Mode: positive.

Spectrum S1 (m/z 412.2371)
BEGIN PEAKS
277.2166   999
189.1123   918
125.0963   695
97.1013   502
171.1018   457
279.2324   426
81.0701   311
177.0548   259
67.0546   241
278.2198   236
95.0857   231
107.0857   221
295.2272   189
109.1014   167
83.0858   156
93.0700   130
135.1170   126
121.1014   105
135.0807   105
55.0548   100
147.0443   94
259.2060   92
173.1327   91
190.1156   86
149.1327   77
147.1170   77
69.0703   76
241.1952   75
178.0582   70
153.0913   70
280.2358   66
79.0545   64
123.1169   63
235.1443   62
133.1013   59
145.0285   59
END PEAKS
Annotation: Best ion formula, uncertain: C18H38NO7S+. A better scan would help confirm this. Retention 3.2 min.
Peak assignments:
  189.1123: C9H17O4+
  177.0548: C10H9O3+
  173.1327: C13H17+
  171.1018: C9H15O3+
  153.0913: C9H13O2+
  149.1327: C11H17+
  147.1170: C11H15+
  147.0443: C9H7O2+
  145.0285: C9H5O2+
  135.1170: C10H15+
  135.0807: C9H11O+
  133.1013: C10H13+
  125.0963: C8H13O+
  123.1169: C9H15+
  121.1014: C9H13+
  109.1014: C8H13+
  107.0857: C8H11+
  97.1013: C7H13+
  95.0857: C7H11+
  93.0700: C7H9+
  83.0858: C6H11+
  81.0701: C6H9+
  79.0545: C6H7+
  69.0703: C5H9+
  67.0546: C5H7+
  55.0548: C4H7+

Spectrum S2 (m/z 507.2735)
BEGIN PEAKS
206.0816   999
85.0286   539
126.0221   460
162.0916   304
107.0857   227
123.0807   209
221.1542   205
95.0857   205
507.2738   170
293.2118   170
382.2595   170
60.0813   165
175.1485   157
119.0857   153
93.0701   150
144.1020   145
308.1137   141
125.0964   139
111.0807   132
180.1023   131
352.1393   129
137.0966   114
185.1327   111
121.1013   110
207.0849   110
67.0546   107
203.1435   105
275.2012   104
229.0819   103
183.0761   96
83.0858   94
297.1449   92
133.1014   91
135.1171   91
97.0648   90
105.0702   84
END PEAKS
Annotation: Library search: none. No confident formula. By mass alone: 144.1020 C7H14NO2+, 137.0966 C9H13O+, 135.1171 C10H15+, 133.1014 C10H13+, 125.0964 C8H13O+, 123.0807 C8H11O+, 121.1013 C9H13+, 119.0857 C9H11+, 111.0807 C7H11O+, 107.0857 C8H11+, 105.0702 C8H9+, 97.0648 C6H9O+, 95.0857 C7H11+, 93.0701 C7H9+, 85.0286 C4H5O2+, 83.0858 C6H11+, 67.0546 C5H7+, 60.0813 C3H10N+. Retention 3.2 min.

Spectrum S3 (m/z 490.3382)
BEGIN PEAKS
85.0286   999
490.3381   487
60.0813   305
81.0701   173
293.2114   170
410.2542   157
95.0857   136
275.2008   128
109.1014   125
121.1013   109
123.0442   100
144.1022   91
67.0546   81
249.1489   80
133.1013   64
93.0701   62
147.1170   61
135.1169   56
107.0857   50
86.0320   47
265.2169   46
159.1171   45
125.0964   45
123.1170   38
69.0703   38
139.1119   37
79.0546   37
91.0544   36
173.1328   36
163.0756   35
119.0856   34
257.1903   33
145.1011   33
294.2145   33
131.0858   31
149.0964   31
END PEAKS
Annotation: Tentatively the lipid CAR 18:1;O4 (C25H47NO8, [M+H]+). Retention 3.2 min.
Peak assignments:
  490.3381: C25H48NO8+ (precursor)
  410.2542: C22H36NO6+ (C3H12O2 lost)
  265.2169: C17H29O2+
  249.1489: C15H21O3+
  159.1171: C12H15+
  147.1170: C11H15+
  144.1022: C7H14NO2+
  135.1169: C10H15+
  133.1013: C10H13+
  125.0964: C8H13O+
  123.0442: C7H7O2+
  121.1013: C9H13+
  109.1014: C8H13+
  107.0857: C8H11+
  95.0857: C7H11+
  93.0701: C7H9+
  85.0286: C4H5O2+
  81.0701: C6H9+
  67.0546: C5H7+
  60.0813: C3H10N+

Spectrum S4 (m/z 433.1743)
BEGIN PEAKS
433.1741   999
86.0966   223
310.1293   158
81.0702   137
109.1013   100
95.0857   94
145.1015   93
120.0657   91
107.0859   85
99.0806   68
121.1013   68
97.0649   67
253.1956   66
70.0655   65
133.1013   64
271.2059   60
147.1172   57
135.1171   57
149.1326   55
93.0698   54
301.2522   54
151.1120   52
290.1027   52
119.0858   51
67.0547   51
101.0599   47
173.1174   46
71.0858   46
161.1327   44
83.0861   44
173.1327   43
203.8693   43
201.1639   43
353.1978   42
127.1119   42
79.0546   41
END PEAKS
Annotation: [M+Na]+ of C23H26N2O5; best candidate, uncertain: COc1cc(C=CC(=O)NCCCCNC(=O)C=Cc2ccc(O)cc2)ccc1O. Class: Cinnamic acids and derivatives. This ion alone may not settle the call. Retention 3.2 min.
Peak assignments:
  433.1741: C23H26N2NaO5+ (precursor)
  310.1293: C16H19N2NaO3+•
  290.1027: C15H16NO5+
  253.1956: C19H25+
  201.1639: C15H21+
  173.1327: C13H17+
  173.1174: C9H17O3+
  161.1327: C12H17+
  151.1120: C10H15O+
  149.1326: C11H17+
  147.1172: C11H15+
  145.1015: C11H13+
  135.1171: C10H15+
  133.1013: C10H13+
  127.1119: C8H15O+
  121.1013: C9H13+
  120.0657: C4H10NO3+
  119.0858: C9H11+
  109.1013: C8H13+
  107.0859: C8H11+
  101.0599: C5H9O2+
  99.0806: C6H11O+
  97.0649: C6H9O+
  95.0857: C7H11+
  93.0698: C7H9+
  86.0966: C5H12N+
  83.0861: C6H11+
  81.0702: C6H9+
  79.0546: C6H7+
  71.0858: C5H11+
  70.0655: C4H8N+
  67.0547: C5H7+

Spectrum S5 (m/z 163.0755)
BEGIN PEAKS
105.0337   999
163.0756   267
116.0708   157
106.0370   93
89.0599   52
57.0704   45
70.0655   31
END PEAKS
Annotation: The ion is C10H11O2+. A better scan would help confirm this. Retention 3.2 min.
Peak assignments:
  163.0756: C10H11O2+ (precursor)
  105.0337: C7H5O+ (C3H6O lost)
Structure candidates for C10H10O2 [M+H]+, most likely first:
  35% Benzoylacetone, CC(=O)CC(=O)c1ccccc1
  16% Allyl benzoate, C=CCOC(=O)c1ccccc1
  49% something else

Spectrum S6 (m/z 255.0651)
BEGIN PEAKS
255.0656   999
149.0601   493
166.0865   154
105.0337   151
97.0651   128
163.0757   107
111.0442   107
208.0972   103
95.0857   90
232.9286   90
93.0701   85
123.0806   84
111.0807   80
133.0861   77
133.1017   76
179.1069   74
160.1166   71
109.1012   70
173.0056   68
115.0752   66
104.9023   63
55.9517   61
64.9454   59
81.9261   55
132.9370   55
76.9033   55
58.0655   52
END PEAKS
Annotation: Best ion formula, uncertain: C15H11O4+. A better scan would help confirm this. Retention 3.2 min.

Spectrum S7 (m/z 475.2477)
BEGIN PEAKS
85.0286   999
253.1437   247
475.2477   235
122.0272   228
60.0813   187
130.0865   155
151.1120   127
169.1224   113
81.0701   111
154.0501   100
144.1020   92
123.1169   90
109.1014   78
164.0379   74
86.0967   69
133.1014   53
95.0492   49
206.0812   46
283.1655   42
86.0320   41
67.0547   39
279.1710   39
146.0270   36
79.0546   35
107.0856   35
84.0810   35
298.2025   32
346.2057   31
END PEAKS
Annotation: Likely formula C22H38N2O7S ([M+H]+, ion C22H39N2O7S+). Retention 3.2 min.
Peak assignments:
  475.2477: C22H39N2O7S+ (precursor)
  283.1655: C14H23N2O4+
  253.1437: C14H21O4+
  206.0812: C11H12NO3+
  169.1224: C10H17O2+
  164.0379: C5H10NO3S+
  154.0501: C7H8NO3+
  151.1120: C10H15O+
  144.1020: C7H14NO2+
  133.1014: C10H13+
  130.0865: C6H12NO2+
  123.1169: C9H15+
  122.0272: C3H8NO2S+
  109.1014: C8H13+
  95.0492: C6H7O+
  86.0967: C5H12N+
  85.0286: C4H5O2+
  81.0701: C6H9+
  60.0813: C3H10N+
Structure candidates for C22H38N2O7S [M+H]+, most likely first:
  15% CCCCCC=CC(CC(=O)OC(CC(=O)[O-])C[N+](C)(C)C)SCC(NC(C)=O)C(=O)O (in silico)
  85% something else

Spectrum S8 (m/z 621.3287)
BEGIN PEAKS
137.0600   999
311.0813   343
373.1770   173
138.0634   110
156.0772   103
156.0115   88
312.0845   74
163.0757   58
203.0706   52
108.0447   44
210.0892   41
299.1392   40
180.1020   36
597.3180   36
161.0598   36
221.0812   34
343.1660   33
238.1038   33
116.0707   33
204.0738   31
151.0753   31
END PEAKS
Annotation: Best ion formula, uncertain: C34H45N4O7+. A better scan would help confirm this. Retention 3.2 min.
Peak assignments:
  373.1770: C20H25N2O5+
  311.0813: C20H11N2O2+
  299.1392: C17H19N2O3+
  203.0706: C12H11O3+
  163.0757: C10H11O2+
  156.0772: C6H10N3O2+
  137.0600: C8H9O2+
  108.0447: C6H6NO+

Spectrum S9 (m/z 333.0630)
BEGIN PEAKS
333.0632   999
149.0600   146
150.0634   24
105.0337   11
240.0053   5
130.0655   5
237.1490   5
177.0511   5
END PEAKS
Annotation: [M+Na]+ of C12H14N4O4S, probably Sulfadimethoxine, COc1cc(NS(=O)(=O)c2ccc(N)cc2)nc(OC)n1. Class: Benzene and substituted derivatives. This ion alone may not settle the call. Retention 3.3 min.
Peak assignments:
  333.0632: C12H14N4NaO4S+ (precursor)
  149.0600: C9H9O2+
  105.0337: C7H5O+

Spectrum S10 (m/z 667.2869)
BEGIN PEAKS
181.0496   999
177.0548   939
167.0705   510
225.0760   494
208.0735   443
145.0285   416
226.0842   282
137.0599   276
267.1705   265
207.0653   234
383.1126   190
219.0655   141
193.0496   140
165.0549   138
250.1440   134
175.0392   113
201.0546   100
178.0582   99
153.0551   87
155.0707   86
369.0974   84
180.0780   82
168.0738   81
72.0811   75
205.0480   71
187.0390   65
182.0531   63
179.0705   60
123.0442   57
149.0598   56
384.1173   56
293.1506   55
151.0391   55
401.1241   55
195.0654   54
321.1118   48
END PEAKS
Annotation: Best ion formula, uncertain: C35H43N2O11+. A better scan would help confirm this. Retention 3.3 min.
Peak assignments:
  401.1241: C21H21O8+
  383.1126: C21H19O7+
  369.0974: C20H17O7+
  321.1118: C20H17O4+
  293.1506: C15H21N2O4+
  267.1705: C14H23N2O3+
  250.1440: C14H20NO3+
  226.0842: C11H14O5+•
  225.0760: C11H13O5+
  219.0655: C12H11O4+
  208.0735: C11H12O4+•
  207.0653: C11H11O4+
  201.0546: C12H9O3+
  195.0654: C10H11O4+
  193.0496: C10H9O4+
  187.0390: C11H7O3+
  181.0496: C9H9O4+
  179.0705: C10H11O3+
  177.0548: C10H9O3+
  175.0392: C10H7O3+
  167.0705: C9H11O3+
  165.0549: C9H9O3+
  155.0707: C8H11O3+
  153.0551: C8H9O3+
  151.0391: C8H7O3+
  149.0598: C9H9O2+
  145.0285: C9H5O2+
  137.0599: C8H9O2+
  123.0442: C7H7O2+
  72.0811: C4H10N+

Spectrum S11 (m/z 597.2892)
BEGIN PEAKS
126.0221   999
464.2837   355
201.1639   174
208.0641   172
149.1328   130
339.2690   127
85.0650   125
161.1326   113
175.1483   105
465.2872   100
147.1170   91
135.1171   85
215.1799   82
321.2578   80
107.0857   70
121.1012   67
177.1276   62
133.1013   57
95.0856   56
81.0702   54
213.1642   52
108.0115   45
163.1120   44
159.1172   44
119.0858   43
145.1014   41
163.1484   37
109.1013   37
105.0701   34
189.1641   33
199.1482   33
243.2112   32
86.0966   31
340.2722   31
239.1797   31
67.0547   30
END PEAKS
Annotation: [M+NH4]+ of C26H45NO9S2; probably Taurochenodeoxycholic acid 3-sulfate, CC(CCC(=O)NCCS(=O)(=O)O)C1CCC2C3C(O)CC4CC(OS(=O)(=O)O)CCC4(C)C3CCC12C or a near isomer. Class: Steroids and steroid derivatives. Retention 3.3 min.
Peak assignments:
  339.2690: C24H35O+
  215.1799: C16H23+
  213.1642: C16H21+
  208.0641: C7H14NO4S+
  201.1639: C15H21+
  177.1276: C12H17O+
  175.1483: C13H19+
  163.1120: C11H15O+
  161.1326: C12H17+
  159.1172: C12H15+
  149.1328: C11H17+
  147.1170: C11H15+
  145.1014: C11H13+
  135.1171: C10H15+
  133.1013: C10H13+
  126.0221: C2H8NO3S+
  121.1012: C9H13+
  119.0858: C9H11+
  108.0115: C2H6NO2S+
  107.0857: C8H11+
  95.0856: C7H11+
  85.0650: C5H9O+
  81.0702: C6H9+
Structure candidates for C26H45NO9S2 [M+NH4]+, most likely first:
  38% Taurochenodeoxycholic acid 3-sulfate, CC(CCC(=O)NCCS(=O)(=O)O)C1CCC2C3C(O)CC4CC(OS(=O)(=O)O)CCC4(C)C3CCC12C
  12% Taurochenodeoxycholic acid 7-sulfate, CC(CCC(=O)NCCS(=O)(=O)O)C1CCC2C3C(OS(=O)(=O)O)CC4CC(O)CCC4(C)C3CCC12C
  9% taurodeoxycholic acid 3-sulfate, CC(CCC(=O)NCCS(=O)(=O)O)C1CCC2C3CCC4CC(OS(=O)(=O)O)CCC4(C)C3CC(O)C12C
  41% something else

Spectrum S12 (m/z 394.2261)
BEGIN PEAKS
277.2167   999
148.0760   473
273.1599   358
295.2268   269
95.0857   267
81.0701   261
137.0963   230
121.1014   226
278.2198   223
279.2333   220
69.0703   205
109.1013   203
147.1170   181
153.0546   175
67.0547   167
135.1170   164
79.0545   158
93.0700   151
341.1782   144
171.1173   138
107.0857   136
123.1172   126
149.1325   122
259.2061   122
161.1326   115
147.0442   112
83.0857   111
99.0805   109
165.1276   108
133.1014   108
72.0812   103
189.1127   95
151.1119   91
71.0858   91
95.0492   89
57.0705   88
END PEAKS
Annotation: Best ion formula, uncertain: C18H36NO6S+. Retention 3.3 min.
Peak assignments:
  341.1782: C18H29O4S+ (2 H2O + NH3 lost)
  295.2268: C18H31O3+ (H5NO3S lost)
  189.1127: C9H17O4+
  171.1173: C13H15+
  165.1276: C11H17O+
  161.1326: C12H17+
  153.0546: C8H9O3+
  151.1119: C10H15O+
  149.1325: C11H17+
  148.0760: C9H10NO+
  147.1170: C11H15+
  147.0442: C9H7O2+
  137.0963: C9H13O+
  135.1170: C10H15+
  133.1014: C10H13+
  123.1172: C9H15+
  121.1014: C9H13+
  109.1013: C8H13+
  107.0857: C8H11+
  99.0805: C6H11O+
  95.0857: C7H11+
  95.0492: C6H7O+
  93.0700: C7H9+
  83.0857: C6H11+
  81.0701: C6H9+
  79.0545: C6H7+
  72.0812: C4H10N+
  71.0858: C5H11+
  69.0703: C5H9+
  67.0547: C5H7+
  57.0705: C4H9+

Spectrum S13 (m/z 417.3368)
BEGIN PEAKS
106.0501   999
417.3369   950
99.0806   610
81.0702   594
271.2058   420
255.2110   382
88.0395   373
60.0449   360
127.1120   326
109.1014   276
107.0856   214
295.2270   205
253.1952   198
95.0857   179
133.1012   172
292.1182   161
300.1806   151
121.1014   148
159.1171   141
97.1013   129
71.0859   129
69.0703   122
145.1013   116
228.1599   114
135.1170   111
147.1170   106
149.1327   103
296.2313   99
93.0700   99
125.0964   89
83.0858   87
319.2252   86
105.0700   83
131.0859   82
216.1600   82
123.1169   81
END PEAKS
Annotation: The ion is C27H45O3+. Class: Steroids and steroid derivatives. A better scan would help confirm this. Retention 3.3 min.
Peak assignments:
  417.3369: C27H45O3+ (precursor)
  295.2270: C18H31O3+
  271.2058: C19H27O+
  255.2110: C19H27+
  159.1171: C12H15+
  149.1327: C11H17+
  147.1170: C11H15+
  145.1013: C11H13+
  135.1170: C10H15+
  133.1012: C10H13+
  131.0859: C10H11+
  127.1120: C8H15O+
  125.0964: C8H13O+
  123.1169: C9H15+
  121.1014: C9H13+
  109.1014: C8H13+
  107.0856: C8H11+
  105.0700: C8H9+
  99.0806: C6H11O+
  97.1013: C7H13+
  95.0857: C7H11+
  93.0700: C7H9+
  83.0858: C6H11+
  81.0702: C6H9+
  71.0859: C5H11+
  69.0703: C5H9+

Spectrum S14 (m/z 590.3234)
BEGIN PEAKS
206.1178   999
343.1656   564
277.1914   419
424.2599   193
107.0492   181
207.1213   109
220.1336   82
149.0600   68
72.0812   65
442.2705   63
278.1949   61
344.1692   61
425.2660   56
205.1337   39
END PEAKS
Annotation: Best ion formula, uncertain: C30H50NNaO7P+. The call may need more than this one scan. Retention 3.3 min.
Peak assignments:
  442.2705: C21H42NNaO5P+
  424.2599: C21H40NNaO4P+
  343.1656: C15H29NaO5P+
  220.1336: C13H18NO2+
  206.1178: C12H16NO2+
  149.0600: C9H9O2+
  107.0492: C7H7O+
  72.0812: C4H10N+

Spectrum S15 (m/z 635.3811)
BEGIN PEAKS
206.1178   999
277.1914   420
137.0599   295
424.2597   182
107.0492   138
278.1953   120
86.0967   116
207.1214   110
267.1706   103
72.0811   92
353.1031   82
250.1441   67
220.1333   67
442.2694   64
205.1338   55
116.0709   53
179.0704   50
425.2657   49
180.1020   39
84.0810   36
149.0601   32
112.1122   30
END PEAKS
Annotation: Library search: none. Ranked ion formulas (unconfirmed): C36H51N4O6+ (score 0.17, explains 100%). By mass alone: 137.0599 C8H9O2+, 116.0709 C5H10NO2+, 107.0492 C7H7O+, 86.0967 C5H12N+, 72.0811 C4H10N+. Retention 3.3 min.

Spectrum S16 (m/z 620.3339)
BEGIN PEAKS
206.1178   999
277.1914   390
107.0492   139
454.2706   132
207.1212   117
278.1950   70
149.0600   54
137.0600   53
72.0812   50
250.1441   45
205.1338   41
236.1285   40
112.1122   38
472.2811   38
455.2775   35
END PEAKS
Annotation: Likely formula C35H45N3O7 ([M+H]+, ion C35H46N3O7+). Retention 3.3 min.
Peak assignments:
  454.2706: C26H36N3O4+
  277.1914: C16H25N2O2+
  250.1441: C14H20NO3+
  206.1178: C12H16NO2+
  205.1338: C12H17N2O+
  149.0600: C9H9O2+
  137.0600: C8H9O2+
  107.0492: C7H7O+
  72.0812: C4H10N+
Structure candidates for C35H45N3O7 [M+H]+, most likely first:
  11% COc1cc(CCC(=O)NCCCCN(CCCNC(=O)CCc2ccc(O)cc2)C(=O)CCc2ccc(O)cc2)ccc1O (in silico)
  3% COc1cc(CCC(=O)N(CCCCNC(=O)CCc2ccc(O)cc2)CCCNC(=O)CCc2ccc(O)cc2)ccc1O (in silico)
  86% something else

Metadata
Sample origin: Mus musculus
Mass spectrometer: Q Exactive
Method: C18 positive mode DDA Q Exactive
Material: feces
Study: Maternal Infant Mouse Antibiotics
